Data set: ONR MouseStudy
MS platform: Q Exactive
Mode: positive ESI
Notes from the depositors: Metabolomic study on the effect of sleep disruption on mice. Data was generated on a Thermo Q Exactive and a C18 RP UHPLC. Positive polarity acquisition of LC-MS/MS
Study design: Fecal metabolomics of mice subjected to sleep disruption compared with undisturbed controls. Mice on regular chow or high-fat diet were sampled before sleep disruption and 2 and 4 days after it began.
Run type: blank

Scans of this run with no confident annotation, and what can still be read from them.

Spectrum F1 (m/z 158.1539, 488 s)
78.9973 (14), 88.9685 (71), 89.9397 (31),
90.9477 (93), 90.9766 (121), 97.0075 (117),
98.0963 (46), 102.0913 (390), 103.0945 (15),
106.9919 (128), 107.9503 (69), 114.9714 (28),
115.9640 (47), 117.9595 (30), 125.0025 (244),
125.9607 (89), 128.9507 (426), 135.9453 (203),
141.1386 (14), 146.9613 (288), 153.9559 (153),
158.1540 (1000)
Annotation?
Best ion formula, uncertain: C9H20NO+. Some main peaks are unassigned, so the spectrum may be mixed.

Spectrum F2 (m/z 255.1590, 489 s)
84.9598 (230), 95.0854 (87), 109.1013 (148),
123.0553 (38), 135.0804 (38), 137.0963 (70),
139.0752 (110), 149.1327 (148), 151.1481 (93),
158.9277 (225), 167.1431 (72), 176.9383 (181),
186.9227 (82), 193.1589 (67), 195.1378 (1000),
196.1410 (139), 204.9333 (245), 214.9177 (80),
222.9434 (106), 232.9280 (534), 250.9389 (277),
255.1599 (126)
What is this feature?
C14H23O4+; most likely C14H22O4 as [M+H]+. No structure assigned. Some main peaks are unassigned, so the spectrum may be mixed.

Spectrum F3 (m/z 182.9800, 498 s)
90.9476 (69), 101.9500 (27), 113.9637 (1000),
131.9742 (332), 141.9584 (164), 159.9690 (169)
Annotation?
Likely inorganic or metal-containing ion. Confidence 0.80.

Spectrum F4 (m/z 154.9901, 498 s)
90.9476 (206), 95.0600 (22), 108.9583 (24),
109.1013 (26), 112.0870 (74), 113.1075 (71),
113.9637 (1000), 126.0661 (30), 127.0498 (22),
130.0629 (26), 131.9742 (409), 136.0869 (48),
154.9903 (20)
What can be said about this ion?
Likely iron adduct ion: FeC4H7N2O+. Confidence 0.96.

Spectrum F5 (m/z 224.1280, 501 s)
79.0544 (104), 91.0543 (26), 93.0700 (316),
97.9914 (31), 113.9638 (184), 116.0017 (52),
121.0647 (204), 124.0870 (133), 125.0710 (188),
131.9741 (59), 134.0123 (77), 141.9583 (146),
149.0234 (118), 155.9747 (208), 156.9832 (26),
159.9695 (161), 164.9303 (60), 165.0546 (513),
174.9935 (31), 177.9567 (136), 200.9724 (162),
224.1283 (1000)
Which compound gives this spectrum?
The ion is C12H18NO3+.

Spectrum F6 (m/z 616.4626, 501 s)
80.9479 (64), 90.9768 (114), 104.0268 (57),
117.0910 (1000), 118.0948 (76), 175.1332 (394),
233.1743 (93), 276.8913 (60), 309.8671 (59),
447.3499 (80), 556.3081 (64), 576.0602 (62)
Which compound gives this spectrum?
Best ion formula, uncertain: C30H66NO11+. This spectrum alone may not be enough to confirm it. Confidence 0.61.
Chance of each structure for C30H62O11 [M+NH4]+: 0.19 CCCCCCCCCCOCCOCCOCCOCCOCCOCCOCCOCCOCCOCCO; 0.81 other
Peak formulas, by exact mass: m/z 117.0910 C6H13O2+; m/z 175.1332 C9H19O3+; m/z 233.1743 C12H25O4+

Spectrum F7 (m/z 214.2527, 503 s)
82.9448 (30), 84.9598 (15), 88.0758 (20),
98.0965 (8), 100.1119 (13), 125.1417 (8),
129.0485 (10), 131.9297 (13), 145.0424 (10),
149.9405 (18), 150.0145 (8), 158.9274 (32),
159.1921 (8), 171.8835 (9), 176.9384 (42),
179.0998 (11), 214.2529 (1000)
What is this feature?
C14H32N+; most likely C14H31N as [M+H]+. No structure assigned.

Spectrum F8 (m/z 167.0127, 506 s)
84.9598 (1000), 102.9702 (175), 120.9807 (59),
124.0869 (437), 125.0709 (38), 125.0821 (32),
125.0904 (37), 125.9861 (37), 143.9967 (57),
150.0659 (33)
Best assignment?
Likely calcium adduct ion: CaC5H7N2O2+. Confidence 0.89.

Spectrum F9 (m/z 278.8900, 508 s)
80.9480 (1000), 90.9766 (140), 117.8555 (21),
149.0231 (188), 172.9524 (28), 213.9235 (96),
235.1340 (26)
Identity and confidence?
Likely inorganic or metal-containing ion. Confidence 0.80.

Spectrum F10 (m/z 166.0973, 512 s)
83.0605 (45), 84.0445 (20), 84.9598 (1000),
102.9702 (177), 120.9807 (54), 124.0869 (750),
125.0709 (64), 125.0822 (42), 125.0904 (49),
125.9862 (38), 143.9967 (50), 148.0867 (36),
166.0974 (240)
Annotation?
C8H12N3O+; most likely C8H11N3O as [M+H]+. No structure assigned. Some main peaks are unassigned, so the spectrum may be mixed.

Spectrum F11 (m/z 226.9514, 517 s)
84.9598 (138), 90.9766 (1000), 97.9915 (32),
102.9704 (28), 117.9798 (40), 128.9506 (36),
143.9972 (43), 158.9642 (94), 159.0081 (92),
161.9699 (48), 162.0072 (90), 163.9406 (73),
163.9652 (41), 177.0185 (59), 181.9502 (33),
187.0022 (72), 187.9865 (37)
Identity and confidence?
Likely inorganic or metal-containing ion. Confidence 0.80.

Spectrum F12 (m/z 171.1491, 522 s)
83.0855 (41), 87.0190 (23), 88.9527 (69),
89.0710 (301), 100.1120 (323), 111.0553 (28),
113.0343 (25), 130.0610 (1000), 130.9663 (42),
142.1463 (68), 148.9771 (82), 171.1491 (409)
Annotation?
C9H19N2O+; most likely C9H18N2O as [M+H]+. No structure assigned.

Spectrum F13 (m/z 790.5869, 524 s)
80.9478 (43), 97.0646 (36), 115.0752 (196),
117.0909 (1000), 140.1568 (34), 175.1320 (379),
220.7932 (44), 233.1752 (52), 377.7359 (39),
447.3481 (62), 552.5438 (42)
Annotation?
[M+NH4]+ of C39H80O14; a weak lead is CC(O)COC(C)COC(C)COC(C)COC(C)COC(C)COC(C)COC(C)COC(C)COC(C)COC(C)COC(C)COC(C)CO or something close to it. Confidence 0.52.
Chance of each structure for C39H80O14 [M+NH4]+: 0.44 CC(O)COC(C)COC(C)COC(C)COC(C)COC(C)COC(C)COC(C)COC(C)COC(C)COC(C)COC(C)COC(C)CO; 0.56 other
Peak formulas, by exact mass: m/z 115.0752 C6H11O2+; m/z 117.0909 C6H13O2+; m/z 175.1320 C9H19O3+; m/z 233.1752 C12H25O4+

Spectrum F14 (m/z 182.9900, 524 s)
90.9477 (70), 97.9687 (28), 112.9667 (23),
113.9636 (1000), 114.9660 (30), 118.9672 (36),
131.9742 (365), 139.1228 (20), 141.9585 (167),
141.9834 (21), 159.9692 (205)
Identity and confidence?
Likely inorganic or metal-containing ion. Confidence 0.80.

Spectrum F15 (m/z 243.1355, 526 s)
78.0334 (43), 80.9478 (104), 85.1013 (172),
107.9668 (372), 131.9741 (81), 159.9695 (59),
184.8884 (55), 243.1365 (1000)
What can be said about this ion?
No confident match or formula.

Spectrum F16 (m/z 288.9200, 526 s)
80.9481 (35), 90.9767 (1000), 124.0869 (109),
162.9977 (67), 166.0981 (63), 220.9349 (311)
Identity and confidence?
Likely inorganic or metal-containing ion. Confidence 0.80.

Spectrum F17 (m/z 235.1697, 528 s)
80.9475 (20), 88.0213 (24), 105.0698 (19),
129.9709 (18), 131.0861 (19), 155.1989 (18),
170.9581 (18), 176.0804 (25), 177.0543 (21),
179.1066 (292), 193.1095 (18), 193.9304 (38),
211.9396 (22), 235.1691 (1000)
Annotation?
[M+H]+ of C15H22O2; best candidate, uncertain: 3,5-Ditert-butyl-4-hydroxybenzaldehyde, CC(C)(C)c1cc(C=O)cc(C(C)(C)C)c1O. A better scan would help confirm this. Confidence 0.63.
Chance of each structure for C15H22O2 [M+H]+: 0.63 3,5-Ditert-butyl-4-hydroxybenzaldehyde, CC(C)(C)c1cc(C=O)cc(C(C)(C)C)c1O; 0.12 3,5-Di-tert-butylsalicylaldehyde, CC(C)(C)c1cc(C=O)c(O)c(C(C)(C)C)c1; 0.25 other
Peak formulas, by exact mass: m/z 105.0698 C8H9+; m/z 131.0861 C10H11+; m/z 179.1066 C11H15O2+ (loss of C4H8); m/z 235.1691 C15H23O2+ (precursor)

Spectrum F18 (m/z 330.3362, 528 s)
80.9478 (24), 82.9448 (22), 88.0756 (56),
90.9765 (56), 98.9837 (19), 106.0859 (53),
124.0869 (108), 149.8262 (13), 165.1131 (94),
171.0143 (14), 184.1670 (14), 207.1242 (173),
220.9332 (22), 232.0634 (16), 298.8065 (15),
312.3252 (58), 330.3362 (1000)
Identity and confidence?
The ion is C20H44NO2+. A better scan would help confirm this.

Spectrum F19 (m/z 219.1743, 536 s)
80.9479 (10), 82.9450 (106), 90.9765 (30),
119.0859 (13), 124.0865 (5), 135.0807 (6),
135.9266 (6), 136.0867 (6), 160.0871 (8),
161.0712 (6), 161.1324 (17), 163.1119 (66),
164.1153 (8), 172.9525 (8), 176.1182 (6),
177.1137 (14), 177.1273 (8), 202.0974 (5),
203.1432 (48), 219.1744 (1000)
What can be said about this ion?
The ion is C15H23O+.

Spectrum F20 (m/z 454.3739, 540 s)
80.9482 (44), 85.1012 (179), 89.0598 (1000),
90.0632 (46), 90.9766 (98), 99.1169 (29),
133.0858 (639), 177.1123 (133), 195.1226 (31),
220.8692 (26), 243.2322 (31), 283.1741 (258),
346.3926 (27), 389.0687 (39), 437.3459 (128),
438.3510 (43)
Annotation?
[M+NH4]+ of C23H48O7; a weak lead is CCCCCCCCCCCOCCOCCOCCOCCOCCOCCO or something close to it. Confidence 0.52.
Chance of each structure for C23H48O7 [M+NH4]+: 0.38 CCCCCCCCCCCOCCOCCOCCOCCOCCOCCO; 0.62 other
Peak formulas, by exact mass: m/z 85.1012 C6H13+; m/z 89.0598 C4H9O2+; m/z 133.0858 C6H13O3+; m/z 177.1123 C8H17O4+; m/z 283.1741 C12H27O7+; m/z 437.3459 C23H49O7+ (loss of NH3)

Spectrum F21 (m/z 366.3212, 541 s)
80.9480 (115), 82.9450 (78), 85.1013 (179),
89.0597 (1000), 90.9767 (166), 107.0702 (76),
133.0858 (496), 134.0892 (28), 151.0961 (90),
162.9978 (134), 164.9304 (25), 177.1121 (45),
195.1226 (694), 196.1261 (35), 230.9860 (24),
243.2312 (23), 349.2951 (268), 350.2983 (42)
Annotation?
[M+NH4]+ of C19H40O5; a weak lead is 2-[2-[2-(2-undecoxyethoxy)ethoxy]ethoxy]ethanol, CCCCCCCCCCCOCCOCCOCCOCCO or something close to it. Likely class: Organooxygen compounds. Confidence 0.50.
Chance of each structure for C19H40O5 [M+NH4]+: 0.31 2-[2-[2-(2-undecoxyethoxy)ethoxy]ethoxy]ethanol, CCCCCCCCCCCOCCOCCOCCOCCO; 0.69 other
Peak formulas, by exact mass: m/z 85.1013 C6H13+; m/z 107.0702 C4H11O3+; m/z 151.0961 C6H15O4+; m/z 195.1226 C8H19O5+; m/z 349.2951 C19H41O5+ (loss of NH3)

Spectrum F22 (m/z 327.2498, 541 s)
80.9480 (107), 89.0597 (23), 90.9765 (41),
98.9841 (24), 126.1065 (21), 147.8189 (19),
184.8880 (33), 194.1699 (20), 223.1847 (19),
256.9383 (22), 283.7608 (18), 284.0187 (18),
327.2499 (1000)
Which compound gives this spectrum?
The ion is C17H36NaO4+. This ion alone may not settle the call.
